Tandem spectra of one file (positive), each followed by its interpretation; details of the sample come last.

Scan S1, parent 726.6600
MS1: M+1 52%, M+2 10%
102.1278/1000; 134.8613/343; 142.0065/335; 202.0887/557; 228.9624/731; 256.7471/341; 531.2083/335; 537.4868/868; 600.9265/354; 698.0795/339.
Tentative composition C44H88NO6+. Retention 14.5 min. CE 23.

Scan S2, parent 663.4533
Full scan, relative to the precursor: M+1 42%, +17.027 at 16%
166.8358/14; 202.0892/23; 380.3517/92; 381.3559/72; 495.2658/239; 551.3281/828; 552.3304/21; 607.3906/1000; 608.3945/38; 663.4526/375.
Likely Tris(2,4-di-tert-butylphenyl)phosphate, CC(C)(C)c1ccc(OP(=O)(Oc2ccc(C(C)(C)C)cc2C(C)(C)C)Oc2ccc(C(C)(C)C)cc2C(C)(C)C)c(C(C)(C)C)c1 (C42H63O4P, [M+H]+). Likely class: Organic phosphoric acids and derivatives. (p = 0.78). Retention 14.5 min. CE 23.
Candidates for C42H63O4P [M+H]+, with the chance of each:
Tris(2,4-di-tert-butylphenyl)phosphate, CC(C)(C)c1ccc(OP(=O)(Oc2ccc(C(C)(C)C)cc2C(C)(C)C)Oc2ccc(C(C)(C)C)cc2C(C)(C)C)c(C(C)(C)C)c1, p=78%
none of these, p=22%
Fragment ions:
663.4526 C42H64O4P+ (precursor)
607.3906 C38H56O4P+
551.3281 C34H48O4P+
495.2658 C30H40O4P+

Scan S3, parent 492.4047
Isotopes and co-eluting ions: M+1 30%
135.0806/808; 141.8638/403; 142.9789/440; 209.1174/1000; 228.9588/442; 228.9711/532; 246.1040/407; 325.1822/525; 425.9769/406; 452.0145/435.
Tentative composition C30H54NO4+. A better scan would help confirm this. Much of the strong signal is not assigned to this ion. Retention 14.6 min. CE 23.

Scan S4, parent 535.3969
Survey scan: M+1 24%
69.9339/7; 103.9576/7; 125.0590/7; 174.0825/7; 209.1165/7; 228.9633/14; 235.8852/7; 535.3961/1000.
Tentative composition C30H56NaO6+. This ion alone may not settle the call. Retention 14.6 min. CE 23.

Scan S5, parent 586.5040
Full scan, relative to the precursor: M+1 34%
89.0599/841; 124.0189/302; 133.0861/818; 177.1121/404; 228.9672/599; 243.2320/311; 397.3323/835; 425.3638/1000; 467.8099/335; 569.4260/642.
Tentative composition C34H68NO6+. Retention 14.6 min. CE 23.
Fragment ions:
425.3638 C26H49O4+
397.3323 C24H45O4+
243.2320 C15H31O2+

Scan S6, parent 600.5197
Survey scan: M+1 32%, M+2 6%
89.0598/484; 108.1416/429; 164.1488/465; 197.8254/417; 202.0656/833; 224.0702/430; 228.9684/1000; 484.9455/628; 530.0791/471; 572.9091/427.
Tentative composition C35H70NO6+. A better scan would help confirm this. Much of the strong signal is not assigned to this ion. Retention 14.6 min. CE 23.

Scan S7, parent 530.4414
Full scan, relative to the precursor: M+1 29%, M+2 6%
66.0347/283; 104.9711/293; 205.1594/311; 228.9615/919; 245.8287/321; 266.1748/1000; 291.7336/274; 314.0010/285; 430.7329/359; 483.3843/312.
Tentative composition C30H60NO6+. A better scan would help confirm this. Much of the strong signal is not assigned to this ion. Retention 14.6 min. CE 23.

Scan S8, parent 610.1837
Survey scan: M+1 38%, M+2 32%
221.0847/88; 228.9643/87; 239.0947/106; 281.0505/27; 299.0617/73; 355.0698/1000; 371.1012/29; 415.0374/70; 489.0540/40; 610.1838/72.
Reads as siloxane background ion. (p = 0.95). Retention 14.6 min. CE 23.

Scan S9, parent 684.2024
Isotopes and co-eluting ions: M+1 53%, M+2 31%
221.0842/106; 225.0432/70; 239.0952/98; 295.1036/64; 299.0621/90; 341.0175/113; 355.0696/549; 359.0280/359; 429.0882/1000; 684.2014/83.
Reads as siloxane background ion. (p = 0.95). Retention 14.6 min. CE 23.

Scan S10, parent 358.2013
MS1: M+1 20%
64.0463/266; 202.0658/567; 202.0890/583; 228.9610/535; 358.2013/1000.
Tentative composition C21H28NO4+. Retention 14.6 min. CE 23.

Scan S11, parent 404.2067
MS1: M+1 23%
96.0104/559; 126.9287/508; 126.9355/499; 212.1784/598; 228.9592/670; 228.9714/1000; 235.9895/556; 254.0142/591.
Tentative composition C22H30NO6+. A better scan would help confirm this. Much of the strong signal is not assigned to this ion. Retention 14.6 min. CE 23.

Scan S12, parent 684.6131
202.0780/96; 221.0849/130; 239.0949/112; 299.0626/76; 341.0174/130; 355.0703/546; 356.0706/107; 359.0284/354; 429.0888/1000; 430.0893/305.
Reads as siloxane background ion. (p = 0.95) The spectrum may be mixed. Retention 14.7 min. CE 23.

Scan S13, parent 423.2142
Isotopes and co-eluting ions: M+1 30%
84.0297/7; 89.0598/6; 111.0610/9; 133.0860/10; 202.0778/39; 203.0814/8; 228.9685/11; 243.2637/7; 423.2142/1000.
Unknown. Retention 14.7 min. CE 23.

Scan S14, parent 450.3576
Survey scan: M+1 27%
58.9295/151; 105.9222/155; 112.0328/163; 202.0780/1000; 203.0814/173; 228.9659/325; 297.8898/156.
Tentative composition C27H48NO4+. A better scan would help confirm this. Retention 14.7 min. CE 23.

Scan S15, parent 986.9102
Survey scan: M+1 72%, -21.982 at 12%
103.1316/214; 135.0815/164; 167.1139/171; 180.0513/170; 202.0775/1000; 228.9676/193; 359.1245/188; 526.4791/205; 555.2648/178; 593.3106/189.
Likely formula C63H116O6 ([M+NH4]+, ion C63H120NO6+). Retention 14.7 min. CE 23.

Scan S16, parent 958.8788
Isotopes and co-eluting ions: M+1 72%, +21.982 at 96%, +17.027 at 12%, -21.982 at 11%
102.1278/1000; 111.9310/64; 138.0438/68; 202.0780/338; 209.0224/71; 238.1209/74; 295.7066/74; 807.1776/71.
Tentative composition C61H116NO6+. (p = 0.82). Retention 14.7 min. CE 23.
Fragment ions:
202.0780 C16H10+•

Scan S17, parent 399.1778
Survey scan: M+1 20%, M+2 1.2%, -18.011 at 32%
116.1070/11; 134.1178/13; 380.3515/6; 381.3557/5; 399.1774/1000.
Tentative composition C21H28NaO6+. This ion alone may not settle the call. Retention 14.7 min. CE 23.

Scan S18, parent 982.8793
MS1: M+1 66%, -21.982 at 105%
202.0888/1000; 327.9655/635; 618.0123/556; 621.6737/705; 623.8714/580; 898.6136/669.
Tentative composition C63H116NO6+. Retention 14.7 min. CE 23.

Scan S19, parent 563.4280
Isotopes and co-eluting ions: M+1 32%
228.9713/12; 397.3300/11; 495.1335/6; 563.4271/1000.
Tentative composition C32H60NaO6+. Retention 14.7 min. CE 23.

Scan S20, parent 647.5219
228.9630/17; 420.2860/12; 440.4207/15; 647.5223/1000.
The ion is C38H72NaO6+. This ion alone may not settle the call. The spectrum may be mixed. Retention 14.7 min. CE 23.

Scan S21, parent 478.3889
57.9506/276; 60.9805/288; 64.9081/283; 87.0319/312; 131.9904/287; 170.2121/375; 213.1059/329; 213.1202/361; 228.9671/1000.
Tentative composition C29H52NO4+. Much of the strong signal is not assigned to this ion. The spectrum may be mixed. Retention 14.7 min. CE 23.

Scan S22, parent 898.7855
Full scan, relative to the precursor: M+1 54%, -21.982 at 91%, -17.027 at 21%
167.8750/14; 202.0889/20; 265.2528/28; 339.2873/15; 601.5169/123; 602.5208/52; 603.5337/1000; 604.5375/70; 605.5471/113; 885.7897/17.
Likely formula C57H100O6 ([M+NH4]+, ion C57H104NO6+). Likely class: Glycerolipids. A better scan would help confirm this. (p = 0.91). Retention 14.7 min. CE 23.
Fragment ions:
603.5337 C39H71O4+
601.5169 C39H69O4+

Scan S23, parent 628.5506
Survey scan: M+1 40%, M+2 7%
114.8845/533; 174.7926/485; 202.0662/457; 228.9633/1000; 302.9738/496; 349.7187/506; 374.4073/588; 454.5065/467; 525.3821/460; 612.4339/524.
Tentative composition C37H74NO6+. A better scan would help confirm this. Much of the strong signal is not assigned to this ion. Retention 14.8 min. CE 23.

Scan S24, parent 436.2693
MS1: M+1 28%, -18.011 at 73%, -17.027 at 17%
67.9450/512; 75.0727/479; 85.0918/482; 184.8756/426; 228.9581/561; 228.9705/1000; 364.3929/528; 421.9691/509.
Tentative composition C24H38NO6+. A better scan would help confirm this. Much of the strong signal is not assigned to this ion. Retention 14.8 min. CE 23.

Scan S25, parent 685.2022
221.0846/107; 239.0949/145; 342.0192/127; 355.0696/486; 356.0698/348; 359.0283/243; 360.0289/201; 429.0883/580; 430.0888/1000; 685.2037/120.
Reads as siloxane background ion. (p = 0.95) The spectrum may be mixed. Retention 14.8 min. CE 23.

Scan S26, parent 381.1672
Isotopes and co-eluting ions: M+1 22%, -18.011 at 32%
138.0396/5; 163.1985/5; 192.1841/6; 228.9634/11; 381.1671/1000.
Tentative composition C21H26NaO5+. Retention 14.8 min. CE 23.

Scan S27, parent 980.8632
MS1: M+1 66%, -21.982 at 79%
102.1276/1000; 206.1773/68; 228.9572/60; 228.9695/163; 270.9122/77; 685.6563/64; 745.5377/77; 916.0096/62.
Tentative composition C63H114NO6+. A better scan would help confirm this. (p = 0.82). Retention 14.8 min. CE 23.

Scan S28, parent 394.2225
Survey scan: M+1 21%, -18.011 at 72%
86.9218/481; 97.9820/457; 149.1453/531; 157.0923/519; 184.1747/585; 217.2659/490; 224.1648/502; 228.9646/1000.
Tentative composition C21H32NO6+. A better scan would help confirm this. Much of the strong signal is not assigned to this ion. Retention 14.9 min. CE 23.

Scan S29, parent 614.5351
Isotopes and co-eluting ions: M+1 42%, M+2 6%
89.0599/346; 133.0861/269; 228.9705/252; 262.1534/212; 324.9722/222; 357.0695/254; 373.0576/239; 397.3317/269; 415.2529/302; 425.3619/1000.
Likely formula C36H68O6 ([M+NH4]+, ion C36H72NO6+). Retention 14.9 min. CE 23.

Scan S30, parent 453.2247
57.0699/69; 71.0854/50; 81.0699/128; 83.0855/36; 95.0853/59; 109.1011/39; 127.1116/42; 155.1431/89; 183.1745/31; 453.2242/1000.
Ranked ion formulas (unconfirmed): C20H38O9P+ (score 0.57, explains 73%); C25H34NaO6+ (score 0.24, explains 73%). Top candidate: [M+H]+ of C20H37O9P. Under C20H38O9P+: peaks explained: 183.1745 C12H23O+, 155.1431 C10H19O+, 127.1116 C8H15O+, 109.1011 C8H13+, 95.0853 C7H11+, 83.0855 C6H11+, 81.0699 C6H9+, 71.0854 C5H11+, 57.0699 C4H9+. The spectrum may be mixed. Retention 14.9 min. CE 23.

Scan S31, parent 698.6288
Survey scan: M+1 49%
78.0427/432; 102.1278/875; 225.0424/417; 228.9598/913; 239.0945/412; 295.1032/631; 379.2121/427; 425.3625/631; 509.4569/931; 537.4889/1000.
Tentative composition C42H84NO6+. Retention 14.9 min. CE 23.

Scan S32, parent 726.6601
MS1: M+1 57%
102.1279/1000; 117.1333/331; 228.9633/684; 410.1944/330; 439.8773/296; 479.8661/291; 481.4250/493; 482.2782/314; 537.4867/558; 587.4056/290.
Tentative composition C44H88NO6+. Retention 14.9 min. CE 23.

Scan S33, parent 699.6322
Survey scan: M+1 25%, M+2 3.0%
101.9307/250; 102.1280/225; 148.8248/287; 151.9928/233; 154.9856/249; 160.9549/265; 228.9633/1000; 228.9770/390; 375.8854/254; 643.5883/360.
Tentative composition C42H84NO6+. What was isolated is the M+1 isotope of that ion. Retention 14.9 min. CE 23.

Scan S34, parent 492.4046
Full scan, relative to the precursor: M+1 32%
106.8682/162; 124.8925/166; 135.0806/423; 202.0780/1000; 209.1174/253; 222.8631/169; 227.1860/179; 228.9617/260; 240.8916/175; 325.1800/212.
Tentative composition C30H54NO4+. A better scan would help confirm this. Retention 14.9 min. CE 23.

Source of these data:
Source: Homo sapiens
Mass spectrometer: Thermo Orbitrap Exploris 240
Preparation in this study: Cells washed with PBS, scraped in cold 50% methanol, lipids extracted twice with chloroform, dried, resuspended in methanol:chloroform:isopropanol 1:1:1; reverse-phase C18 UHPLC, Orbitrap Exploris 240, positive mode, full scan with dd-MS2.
Material: cultured fibroblast cells
Strain: HFF-hTERT fibroblasts
Time: 48 hours post infection
Treatment: HCMV infection (TB40/E-GFP)
Sample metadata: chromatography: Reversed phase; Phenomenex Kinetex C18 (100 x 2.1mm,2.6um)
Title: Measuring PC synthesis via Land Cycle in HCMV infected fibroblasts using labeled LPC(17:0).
